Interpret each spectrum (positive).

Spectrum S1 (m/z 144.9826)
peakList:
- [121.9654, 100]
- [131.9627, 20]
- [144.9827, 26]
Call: Likely inorganic or metal-containing ion. Retention 624 s.

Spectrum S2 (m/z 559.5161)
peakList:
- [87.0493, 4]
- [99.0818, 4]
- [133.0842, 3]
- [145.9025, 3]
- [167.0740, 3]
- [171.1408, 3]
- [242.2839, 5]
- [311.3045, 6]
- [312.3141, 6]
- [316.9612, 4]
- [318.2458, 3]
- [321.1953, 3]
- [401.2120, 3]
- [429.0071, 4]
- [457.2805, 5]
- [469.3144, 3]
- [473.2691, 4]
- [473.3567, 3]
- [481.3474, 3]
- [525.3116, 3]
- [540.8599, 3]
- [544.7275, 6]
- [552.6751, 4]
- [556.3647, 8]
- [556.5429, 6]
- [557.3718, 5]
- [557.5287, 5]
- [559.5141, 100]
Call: Tentative composition C34H68N2NaO2+. Another ion of the same compound would help confirm this. Retention 624 s.

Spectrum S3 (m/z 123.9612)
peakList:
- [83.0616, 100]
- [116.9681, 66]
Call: Likely inorganic or metal-containing ion. This scan alone may not settle the call. Retention 625 s.

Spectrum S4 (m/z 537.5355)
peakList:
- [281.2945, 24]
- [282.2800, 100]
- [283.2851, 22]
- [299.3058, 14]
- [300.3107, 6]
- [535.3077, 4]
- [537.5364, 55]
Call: Tentatively N-[2-(hexadecanoylamino)ethyl]hexadecanamide, CCCCCCCCCCCCCCCC(=O)NCCNC(=O)CCCCCCCCCCCCCCC or a related isomer (C34H68N2O2, [M+H]+). Class: Fatty Acyls. Retention 625 s.
Assigned peaks: 537.5364: C34H69N2O2+ precursor; 299.3058: C18H39N2O+; 282.2800: C18H36NO+; 281.2945: C18H37N2+
Possible structures for C34H68N2O2 [M+H]+ (probability): N-[2-(hexadecanoylamino)ethyl]hexadecanamide, CCCCCCCCCCCCCCCC(=O)NCCNC(=O)CCCCCCCCCCCCCCC 65%; none of these 35%

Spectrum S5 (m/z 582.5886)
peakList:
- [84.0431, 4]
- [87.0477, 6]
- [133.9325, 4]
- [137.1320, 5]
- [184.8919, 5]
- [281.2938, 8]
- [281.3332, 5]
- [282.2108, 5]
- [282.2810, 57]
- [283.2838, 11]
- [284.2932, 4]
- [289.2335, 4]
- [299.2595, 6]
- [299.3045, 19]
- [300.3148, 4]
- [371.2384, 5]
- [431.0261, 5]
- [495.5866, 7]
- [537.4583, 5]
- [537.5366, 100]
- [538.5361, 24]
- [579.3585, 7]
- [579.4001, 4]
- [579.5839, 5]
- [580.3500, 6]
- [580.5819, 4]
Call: Ion C36H76N3O2+, likely [M+NH4]+ of C36H72N2O2; structure open. This scan alone may not settle the call. Retention 628 s.
Assigned peaks: 537.5366: C34H69N2O2+ (loss of C2H7N); 299.3045: C18H39N2O+; 284.2932: C18H38NO+; 281.2938: C18H37N2+; 137.1320: C10H17+
Possible structures for C36H72N2O2 [M+NH4]+ (probability): N-[2-(hexadecanoylamino)ethyl]octadecanamide, CCCCCCCCCCCCCCCCCC(=O)NCCNC(=O)CCCCCCCCCCCCCCC 40%; none of these 60%

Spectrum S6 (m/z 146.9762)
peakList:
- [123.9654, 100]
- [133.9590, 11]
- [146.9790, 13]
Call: Likely inorganic or metal-containing ion. This scan alone may not settle the call. Retention 630 s.

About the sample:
Species: Homo sapiens
Acquired on: maXis
Study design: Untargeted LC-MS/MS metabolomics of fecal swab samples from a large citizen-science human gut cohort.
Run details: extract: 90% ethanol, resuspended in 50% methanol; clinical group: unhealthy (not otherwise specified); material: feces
Data set: AmericanGut3K dataset
Keywords: Fecal
